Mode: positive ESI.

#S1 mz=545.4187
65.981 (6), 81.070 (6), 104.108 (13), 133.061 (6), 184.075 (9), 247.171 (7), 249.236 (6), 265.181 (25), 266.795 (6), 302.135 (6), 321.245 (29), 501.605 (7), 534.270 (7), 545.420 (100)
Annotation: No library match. Formula: undetermined. Small ions: 104.108 C5H14NO+, 81.070 C6H9+. Retention 358 s.

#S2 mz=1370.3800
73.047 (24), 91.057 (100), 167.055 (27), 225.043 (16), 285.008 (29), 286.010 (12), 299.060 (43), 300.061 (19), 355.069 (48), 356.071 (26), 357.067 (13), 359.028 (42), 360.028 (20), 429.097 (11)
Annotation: Likely siloxane background ion. (p = 0.95). Retention 354 s.

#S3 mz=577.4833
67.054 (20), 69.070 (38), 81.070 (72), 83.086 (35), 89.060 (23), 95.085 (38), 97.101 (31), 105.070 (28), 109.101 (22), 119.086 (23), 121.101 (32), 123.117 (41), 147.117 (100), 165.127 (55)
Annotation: Tentatively the lipid FA 36:3;O4 (C36H66O6, [M+H-H2O]+). This scan alone may not settle the call. (p = 0.51). Retention 343 s.
Annotated peaks: 67.054 C5H7+ | 69.070 C5H9+ | 81.070 C6H9+ | 83.086 C6H11+ | 95.085 C7H11+ | 97.101 C7H13+ | 105.070 C8H9+ | 109.101 C8H13+ | 119.086 C9H11+ | 121.101 C9H13+ | 123.117 C9H15+ | 147.117 C11H15+ | 165.127 C11H17O+

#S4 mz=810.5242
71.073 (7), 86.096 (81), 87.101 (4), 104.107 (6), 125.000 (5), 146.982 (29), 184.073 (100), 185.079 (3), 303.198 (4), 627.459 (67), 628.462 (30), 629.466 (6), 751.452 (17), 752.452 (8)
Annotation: Ion formula probably C42H78NNaO10P+. This ion alone may not settle the call. (p = 0.68). Retention 332 s.
Annotated peaks: 86.096 C5H12N+ | 104.107 C5H14NO+ | 146.982 C2H5NaO4P+ | 751.452 C39H69NaO10P+ | 752.452 C38H68NNaO10P+

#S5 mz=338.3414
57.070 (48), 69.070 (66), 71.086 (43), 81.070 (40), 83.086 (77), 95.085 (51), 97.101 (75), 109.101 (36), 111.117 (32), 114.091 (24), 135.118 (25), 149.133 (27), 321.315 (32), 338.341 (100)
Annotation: C22H44NO+; most likely C22H43NO as [M+H]+. No structure assigned. (p = 0.93). Retention 357 s.
Annotated peaks: 57.070 C4H9+ | 69.070 C5H9+ | 71.086 C5H11+ | 81.070 C6H9+ | 83.086 C6H11+ | 95.085 C7H11+ | 97.101 C7H13+ | 109.101 C8H13+ | 111.117 C8H15+ | 114.091 C6H12NO+ | 149.133 C11H17+ | 321.315 C22H41O+ | 338.341 C22H44NO+ (precursor)

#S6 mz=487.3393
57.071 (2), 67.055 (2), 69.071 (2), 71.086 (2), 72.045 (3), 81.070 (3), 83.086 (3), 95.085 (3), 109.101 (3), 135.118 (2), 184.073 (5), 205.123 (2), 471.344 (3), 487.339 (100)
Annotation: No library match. Formula: undetermined. Small ions: 109.101 C8H13+, 95.085 C7H11+, 83.086 C6H11+, 81.070 C6H9+, 72.045 C3H6NO+, 71.086 C5H11+, 69.071 C5H9+, 67.055 C5H7+, 57.071 C4H9+. Retention 326 s.

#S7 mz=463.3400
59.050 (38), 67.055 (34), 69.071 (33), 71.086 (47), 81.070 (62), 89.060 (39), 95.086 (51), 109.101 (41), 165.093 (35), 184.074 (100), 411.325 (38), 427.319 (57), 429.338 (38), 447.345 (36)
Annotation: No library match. Formula: undetermined. Precursor loses 2 H2O to 427.319. Small ions: 109.101 C8H13+, 95.086 C7H11+, 89.060 C4H9O2+, 81.070 C6H9+, 71.086 C5H11+, 69.071 C5H9+, 67.055 C5H7+, 59.050 C3H7O+. Retention 320 s.

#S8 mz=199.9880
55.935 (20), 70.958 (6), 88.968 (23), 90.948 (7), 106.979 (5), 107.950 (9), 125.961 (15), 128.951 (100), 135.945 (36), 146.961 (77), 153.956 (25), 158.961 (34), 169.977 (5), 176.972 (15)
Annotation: Likely inorganic or metal-containing ion. (p = 0.80). Retention 295 s.

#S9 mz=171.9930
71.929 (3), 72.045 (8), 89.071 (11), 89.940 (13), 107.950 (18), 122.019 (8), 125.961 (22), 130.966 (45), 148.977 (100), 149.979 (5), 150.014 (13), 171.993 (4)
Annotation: Likely inorganic or metal-containing ion. (p = 0.80). Retention 285 s.

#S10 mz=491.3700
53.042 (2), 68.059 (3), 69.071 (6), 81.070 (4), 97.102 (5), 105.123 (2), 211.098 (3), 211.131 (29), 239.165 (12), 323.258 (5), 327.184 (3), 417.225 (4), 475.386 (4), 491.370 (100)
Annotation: Ion formula probably C30H51O5+. This scan alone may not settle the call. Retention 348 s.

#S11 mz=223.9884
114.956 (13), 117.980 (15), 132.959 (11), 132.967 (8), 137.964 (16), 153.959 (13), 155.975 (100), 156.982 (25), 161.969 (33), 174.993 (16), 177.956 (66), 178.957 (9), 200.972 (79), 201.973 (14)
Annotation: Likely inorganic or metal-containing ion. (p = 0.80). Retention 326 s.

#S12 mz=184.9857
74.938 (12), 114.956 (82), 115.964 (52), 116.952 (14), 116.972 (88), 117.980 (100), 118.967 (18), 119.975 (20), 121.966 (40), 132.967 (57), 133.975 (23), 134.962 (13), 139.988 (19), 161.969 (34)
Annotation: Likely inorganic or metal-containing ion. (p = 0.80). Retention 338 s.

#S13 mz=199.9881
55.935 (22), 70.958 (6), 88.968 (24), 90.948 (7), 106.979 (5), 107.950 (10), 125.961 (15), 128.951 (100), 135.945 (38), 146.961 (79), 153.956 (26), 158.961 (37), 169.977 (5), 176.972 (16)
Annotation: Likely inorganic or metal-containing ion. (p = 0.80). Retention 284 s.

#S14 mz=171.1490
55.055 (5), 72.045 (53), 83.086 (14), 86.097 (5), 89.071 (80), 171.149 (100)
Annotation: C9H19N2O+; most likely C9H18N2O as [M+H]+. No structure assigned. (p = 0.89). Retention 360 s.
Annotated peaks: 55.055 C4H7+ | 72.045 C3H6NO+ | 83.086 C6H11+ | 86.097 C5H12N+ | 89.071 C3H9N2O+ | 171.149 C9H19N2O+ (precursor)
Ranked candidates for C9H18N2O [M+H]+: 3-Cyclohexyl-1,1-dimethylurea, CN(C)C(=O)NC1CCCCC1 (28%) | not listed (72%)

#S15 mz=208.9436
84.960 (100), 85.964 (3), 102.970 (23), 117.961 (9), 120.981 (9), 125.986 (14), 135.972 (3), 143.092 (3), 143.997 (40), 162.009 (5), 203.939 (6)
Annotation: Likely inorganic or metal-containing ion. (p = 0.80). Retention 286 s.

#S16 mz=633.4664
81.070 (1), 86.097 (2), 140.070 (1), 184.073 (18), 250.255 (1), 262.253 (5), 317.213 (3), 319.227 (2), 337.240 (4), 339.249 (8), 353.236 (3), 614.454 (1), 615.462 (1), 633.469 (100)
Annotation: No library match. Formula: undetermined. Small ions: 86.097 C5H12N+, 81.070 C6H9+. Retention 337 s.

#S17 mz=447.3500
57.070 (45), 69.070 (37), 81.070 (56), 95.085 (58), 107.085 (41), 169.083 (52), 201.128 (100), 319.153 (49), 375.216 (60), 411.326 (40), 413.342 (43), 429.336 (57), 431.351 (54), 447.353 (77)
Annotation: Ion formula probably C28H47O4+. This scan alone may not settle the call. (p = 0.71). Retention 331 s.
Annotated peaks: 57.070 C4H9+ | 69.070 C5H9+ | 81.070 C6H9+ | 95.085 C7H11+ | 107.085 C8H11+ | 201.128 C14H17O+ | 411.326 C28H43O2+ | 429.336 C28H45O3+

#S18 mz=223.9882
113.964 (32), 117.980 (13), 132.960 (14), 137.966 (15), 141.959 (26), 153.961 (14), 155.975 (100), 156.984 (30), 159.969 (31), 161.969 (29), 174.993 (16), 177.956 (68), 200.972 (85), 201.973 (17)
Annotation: Likely inorganic or metal-containing ion. (p = 0.80). Retention 294 s.

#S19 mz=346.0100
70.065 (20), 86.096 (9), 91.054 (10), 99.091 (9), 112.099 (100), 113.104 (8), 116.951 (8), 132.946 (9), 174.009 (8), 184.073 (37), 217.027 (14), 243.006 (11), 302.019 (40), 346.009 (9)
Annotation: Likely metal adduct ion. (p = 0.58). Retention 314 s.

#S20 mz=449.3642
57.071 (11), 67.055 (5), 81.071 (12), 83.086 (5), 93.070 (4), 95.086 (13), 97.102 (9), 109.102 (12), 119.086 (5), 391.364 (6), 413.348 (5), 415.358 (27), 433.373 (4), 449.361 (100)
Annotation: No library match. Formula candidates: C28H49O4+ (76% of fragment height); C25H53O4S+ (84% of fragment height). If right, neutral C28H48O4, [M+H]+. Under C28H49O4+: fragment formulas: 119.086 C9H11+, 109.102 C8H13+, 97.102 C7H13+, 95.086 C7H11+, 93.070 C7H9+, 83.086 C6H11+, 81.071 C6H9+, 67.055 C5H7+, 57.071 C4H9+. Retention 346 s.

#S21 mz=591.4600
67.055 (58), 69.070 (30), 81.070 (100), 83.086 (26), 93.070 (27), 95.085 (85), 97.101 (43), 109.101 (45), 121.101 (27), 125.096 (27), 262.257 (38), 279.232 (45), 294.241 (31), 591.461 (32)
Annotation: Ion formula probably C36H63O6+. This scan alone may not settle the call. (p = 0.70). Retention 340 s.
Annotated peaks: 67.055 C5H7+ | 69.070 C5H9+ | 81.070 C6H9+ | 83.086 C6H11+ | 93.070 C7H9+ | 95.085 C7H11+ | 97.101 C7H13+ | 109.101 C8H13+ | 121.101 C9H13+ | 125.096 C8H13O+ | 279.232 C18H31O2+ | 591.461 C36H63O6+ (precursor)

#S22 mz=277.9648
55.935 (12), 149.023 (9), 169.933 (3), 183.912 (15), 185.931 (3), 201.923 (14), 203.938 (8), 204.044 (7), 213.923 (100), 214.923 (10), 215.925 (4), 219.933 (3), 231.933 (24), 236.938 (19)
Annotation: Likely inorganic or metal-containing ion. (p = 0.80). Retention 281 s.

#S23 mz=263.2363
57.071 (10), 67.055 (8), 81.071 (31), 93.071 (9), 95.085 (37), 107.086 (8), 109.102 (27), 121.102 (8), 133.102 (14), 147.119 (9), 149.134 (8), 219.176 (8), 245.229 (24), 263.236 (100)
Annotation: Ion formula C18H31O+; adduct and structure open. (p = 1.00). Retention 346 s.
Annotated peaks: 57.071 C4H9+ | 67.055 C5H7+ | 81.071 C6H9+ | 93.071 C7H9+ | 95.085 C7H11+ | 107.086 C8H11+ | 109.102 C8H13+ | 121.102 C9H13+ | 133.102 C10H13+ | 263.236 C18H31O+ (precursor)

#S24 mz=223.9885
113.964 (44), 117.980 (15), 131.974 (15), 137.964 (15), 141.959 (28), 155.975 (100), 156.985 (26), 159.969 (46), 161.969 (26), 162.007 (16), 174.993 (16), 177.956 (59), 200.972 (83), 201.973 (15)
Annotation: Likely inorganic or metal-containing ion. (p = 0.80). Retention 282 s.

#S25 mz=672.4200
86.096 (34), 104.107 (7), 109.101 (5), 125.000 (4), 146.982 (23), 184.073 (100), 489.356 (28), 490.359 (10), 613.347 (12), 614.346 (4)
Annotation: Ion formula probably C33H64NNaO9P+. Class: Glycerophospholipids. (p = 0.63). Retention 312 s.
Annotated peaks: 86.096 C5H12N+ | 104.107 C5H14NO+ | 109.101 C8H13+ | 146.982 C2H5NaO4P+ | 613.347 C30H55NaO9P+

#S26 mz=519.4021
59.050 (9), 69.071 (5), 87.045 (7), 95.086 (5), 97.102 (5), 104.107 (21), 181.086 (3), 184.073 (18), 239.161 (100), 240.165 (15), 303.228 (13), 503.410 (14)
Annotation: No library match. Formula: undetermined. Small ions: 104.107 C5H14NO+, 97.102 C7H13+, 87.045 C4H7O2+, 59.050 C3H7O+. Retention 354 s.

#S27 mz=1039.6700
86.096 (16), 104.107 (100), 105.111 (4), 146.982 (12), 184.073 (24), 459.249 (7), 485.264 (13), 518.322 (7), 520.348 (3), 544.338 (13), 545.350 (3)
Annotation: Likely the lipid LPC 18:2 (C26H50NO7P, [2M+H]+). This ion alone may not settle the call. (p = 0.75). Retention 312 s.
Annotated peaks: 86.096 C5H12N+ | 104.107 C5H14NO+ | 184.073 C5H15NO4P+

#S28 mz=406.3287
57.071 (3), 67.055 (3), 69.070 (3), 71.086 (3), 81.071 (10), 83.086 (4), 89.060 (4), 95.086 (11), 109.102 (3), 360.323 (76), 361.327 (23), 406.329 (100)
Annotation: Ion formula probably C25H44NO3+. This scan alone may not settle the call. (p = 0.77). Retention 352 s.
Annotated peaks: 57.071 C4H9+ | 67.055 C5H7+ | 69.070 C5H9+ | 81.071 C6H9+ | 83.086 C6H11+ | 95.086 C7H11+ | 360.323 C24H42NO+ | 406.329 C25H44NO3+ (precursor)
Ranked candidates for C25H43NO3 [M+H]+: 2-amino-3-(4-hexadecoxyphenyl)propanoic acid, CCCCCCCCCCCCCCCCOc1ccc(CC(N)C(=O)O)cc1 (14%) | 2-(hexadecylamino)-3-(4-hydroxyphenyl)propanoic acid, CCCCCCCCCCCCCCCCNC(Cc1ccc(O)cc1)C(=O)O (7%) | not listed (79%)

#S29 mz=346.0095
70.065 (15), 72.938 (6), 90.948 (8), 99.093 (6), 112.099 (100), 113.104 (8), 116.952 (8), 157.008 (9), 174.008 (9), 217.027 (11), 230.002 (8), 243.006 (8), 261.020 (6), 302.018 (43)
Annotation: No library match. Formula: undetermined. Precursor loses CO2 to 302.018. Small ions: 99.093 C5H11N2+, 70.065 C4H8N+. Retention 284 s.

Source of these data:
Species: Homo sapiens
Mass spectrometer: Q Exactive
Preparation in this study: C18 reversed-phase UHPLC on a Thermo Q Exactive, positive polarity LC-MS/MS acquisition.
Material: blood plasma
Method: C18 RP-UHPLC, positive mode, Q Exactive
Project: ONR HumanStudy
